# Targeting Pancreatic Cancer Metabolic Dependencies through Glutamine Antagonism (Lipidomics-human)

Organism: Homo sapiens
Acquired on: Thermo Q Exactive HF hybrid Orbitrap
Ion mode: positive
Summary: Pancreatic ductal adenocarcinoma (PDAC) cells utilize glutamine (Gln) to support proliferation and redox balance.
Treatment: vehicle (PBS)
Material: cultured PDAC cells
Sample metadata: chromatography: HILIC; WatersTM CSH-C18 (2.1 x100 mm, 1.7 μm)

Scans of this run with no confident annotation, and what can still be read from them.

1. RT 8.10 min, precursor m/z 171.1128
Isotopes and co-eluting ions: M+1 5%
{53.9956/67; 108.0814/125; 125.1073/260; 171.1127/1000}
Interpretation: Ion C8H15N2O2+, likely [M+H]+ of C8H14N2O2; structure open.
Assigned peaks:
  171.1127 = C8H15N2O2+ (precursor)
  125.1073 = C7H13N2+
  108.0814 = C7H10N+

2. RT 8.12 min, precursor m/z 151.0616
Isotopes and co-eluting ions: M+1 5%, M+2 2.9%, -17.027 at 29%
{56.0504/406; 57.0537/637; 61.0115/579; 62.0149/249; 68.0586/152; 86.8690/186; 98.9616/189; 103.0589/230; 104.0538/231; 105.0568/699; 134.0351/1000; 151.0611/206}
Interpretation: The ion is C5H12NO2S+. What was isolated is the M+1 isotope of that ion.

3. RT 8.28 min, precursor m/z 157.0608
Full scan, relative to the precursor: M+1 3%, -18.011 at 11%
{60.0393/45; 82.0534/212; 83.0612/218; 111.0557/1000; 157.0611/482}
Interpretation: Likely O=C(O)C(O)Cc1c[nH]cn1 (C6H8N2O3, [M+H]+). Class: Azoles.
Structure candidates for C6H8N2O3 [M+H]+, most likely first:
  O=C(O)C(O)Cc1c[nH]cn1 (0.81)
  something else (0.19)
Assigned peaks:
  157.0611 = C6H9N2O3+ (precursor)
  111.0557 = C5H7N2O+
  83.0612 = C4H7N2+ (piece *Cc1c[nH]cn1)

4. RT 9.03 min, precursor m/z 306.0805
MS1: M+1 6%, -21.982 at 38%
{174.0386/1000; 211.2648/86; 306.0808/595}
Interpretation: Tentatively Guanosine, Nc1nc2c(ncn2C2OC(CO)C(O)C2O)c(=O)[nH]1 (C10H13N5O5, [M+Na]+).
Assigned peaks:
  306.0808 = C10H13N5NaO5+ (precursor)
  174.0386 = C5H5N5NaO+

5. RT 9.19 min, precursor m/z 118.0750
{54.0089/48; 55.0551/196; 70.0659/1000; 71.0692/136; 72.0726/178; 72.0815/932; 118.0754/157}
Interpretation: Unknown. The spectrum may be mixed.

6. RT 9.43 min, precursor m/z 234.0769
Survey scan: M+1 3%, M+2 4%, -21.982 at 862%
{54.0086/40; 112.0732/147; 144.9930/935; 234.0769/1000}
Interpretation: Tentative composition C7H17NNaO4S+.
Structure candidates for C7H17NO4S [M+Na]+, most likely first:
  C[N+](C)(CCO)CCCS(=O)(=O)[O-] (0.12)
  3-[[(2S)-1-hydroxybutan-2-yl]amino]propane-1-sulfonic acid, CCC(CO)NCCCS(=O)(=O)O (0.03)
  something else (0.85)
Assigned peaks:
  234.0769 = C7H17NNaO4S+ (precursor)
  144.9930 = C3H6NaO3S+
  112.0732 = C4H11NNaO+

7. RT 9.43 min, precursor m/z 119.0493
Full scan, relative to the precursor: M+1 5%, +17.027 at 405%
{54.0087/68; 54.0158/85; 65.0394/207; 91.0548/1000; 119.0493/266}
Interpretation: Tentative composition C8H7O+. Possibly formed in the source.
Assigned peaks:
  119.0493 = C8H7O+ (precursor)
  91.0548 = C7H7+
  65.0394 = C5H5+

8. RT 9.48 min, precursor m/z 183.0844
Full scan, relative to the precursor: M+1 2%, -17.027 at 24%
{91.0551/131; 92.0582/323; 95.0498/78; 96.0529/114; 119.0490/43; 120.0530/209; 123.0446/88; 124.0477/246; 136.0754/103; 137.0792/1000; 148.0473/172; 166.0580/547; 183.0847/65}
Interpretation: The ion is C9H12NO3+. What was isolated is the M+1 isotope of that ion.

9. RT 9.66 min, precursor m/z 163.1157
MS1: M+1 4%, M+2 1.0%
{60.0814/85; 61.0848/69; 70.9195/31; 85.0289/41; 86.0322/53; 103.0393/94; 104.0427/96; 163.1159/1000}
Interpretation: The ion is C7H16NO3+. What was isolated is the M+1 isotope of that ion.

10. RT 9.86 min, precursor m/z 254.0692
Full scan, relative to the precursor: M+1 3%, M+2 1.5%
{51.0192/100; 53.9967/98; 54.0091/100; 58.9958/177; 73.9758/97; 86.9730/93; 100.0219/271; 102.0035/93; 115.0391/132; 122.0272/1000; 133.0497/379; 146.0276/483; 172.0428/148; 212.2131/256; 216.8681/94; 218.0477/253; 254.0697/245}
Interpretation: Tentative composition C8H16NO6S+. A better scan would help confirm this.
Structure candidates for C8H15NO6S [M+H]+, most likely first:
  Ribose-cysteine, O=C(O)C1CSC(C(O)C(O)C(O)CO)N1 (0.35)
  O=C(O)C(CS)NC1OC(CO)C(O)C1O (0.04)
  NC(CS)C(=O)OC(C=O)C(O)C(O)CO (0.03)
  something else (0.58)
Assigned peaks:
  254.0697 = C8H16NO6S+ (precursor)
  172.0428 = C7H10NO2S+
  146.0276 = C5H8NO2S+
  133.0497 = C5H9O4+
  122.0272 = C3H8NO2S+
  115.0391 = C5H7O3+
  100.0219 = C4H6NS+
  58.9958 = C2H3S+
  53.9967 = C2NO+

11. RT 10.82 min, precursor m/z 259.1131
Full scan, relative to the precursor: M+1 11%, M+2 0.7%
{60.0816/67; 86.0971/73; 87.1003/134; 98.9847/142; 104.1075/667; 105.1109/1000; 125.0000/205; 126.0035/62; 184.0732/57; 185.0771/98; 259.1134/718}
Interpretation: The ion is C8H21NO6P+. What was isolated is the M+1 isotope of that ion.

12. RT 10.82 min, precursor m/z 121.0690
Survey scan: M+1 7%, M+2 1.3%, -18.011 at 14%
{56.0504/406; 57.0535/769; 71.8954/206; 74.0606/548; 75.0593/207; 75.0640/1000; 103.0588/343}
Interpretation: Mass differences fit H2O to 103.0588, CH2O2 to 75.0640, CH2O2 + H2O to 57.0535.

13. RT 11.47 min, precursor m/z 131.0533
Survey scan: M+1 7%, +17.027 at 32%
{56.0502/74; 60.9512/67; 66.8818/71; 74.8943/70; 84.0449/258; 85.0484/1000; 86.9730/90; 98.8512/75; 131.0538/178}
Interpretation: Mass differences fit CH2O2 to 85.0484.

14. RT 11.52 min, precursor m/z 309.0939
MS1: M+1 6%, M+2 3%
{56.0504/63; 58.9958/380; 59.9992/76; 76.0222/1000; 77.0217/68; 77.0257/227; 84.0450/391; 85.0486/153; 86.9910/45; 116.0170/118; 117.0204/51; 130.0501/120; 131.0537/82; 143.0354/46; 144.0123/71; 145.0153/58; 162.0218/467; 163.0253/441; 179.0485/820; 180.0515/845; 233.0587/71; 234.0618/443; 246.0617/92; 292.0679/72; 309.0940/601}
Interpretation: Mass differences fit C2H5NO2 to 234.0618, C5H7NO3 to 180.0515. Candidate ion formulas, none certain: C11H21N2O4S2+ (score 0.68, explains 90%). Top candidate: [M+H]+ of C11H20N2O4S2. If C11H21N2O4S2+: fragment formulas: 292.0679 C11H18NO4S2+, 246.0617 C10H16NO2S2+, 234.0618 C9H16NO2S2+, 233.0587 C8H13N2O4S+, 180.0515 C6H14NOS2+, 179.0485 C5H11N2O3S+, 163.0253 C6H11OS2+, 145.0153 C6H9S2+, 144.0123 C5H6NO2S+, 131.0537 C6H11OS+, 130.0501 C5H8NO3+, 116.0170 C4H6NOS+, 86.9910 C3H3OS+, 84.0450 C4H6NO+, 76.0222 C2H6NS+, 58.9958 C2H3S+, 56.0504 C3H6N+.

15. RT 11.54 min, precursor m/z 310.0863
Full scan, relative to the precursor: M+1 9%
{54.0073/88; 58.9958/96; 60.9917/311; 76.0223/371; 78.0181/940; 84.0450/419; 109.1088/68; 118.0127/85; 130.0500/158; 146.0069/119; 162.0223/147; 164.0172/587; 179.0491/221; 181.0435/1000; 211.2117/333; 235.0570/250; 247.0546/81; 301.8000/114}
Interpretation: Mass differences fit C5H7NO3 to 181.0435. Candidate ion formulas, none certain: C13H16N3O4S+ (score 0.18, explains 75%).

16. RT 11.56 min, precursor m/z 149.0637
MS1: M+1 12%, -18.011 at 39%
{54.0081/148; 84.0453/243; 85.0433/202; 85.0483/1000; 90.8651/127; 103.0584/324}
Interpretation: Mass differences fit CH2O2 to 103.0584, CH2O2 + H2O to 85.0483.
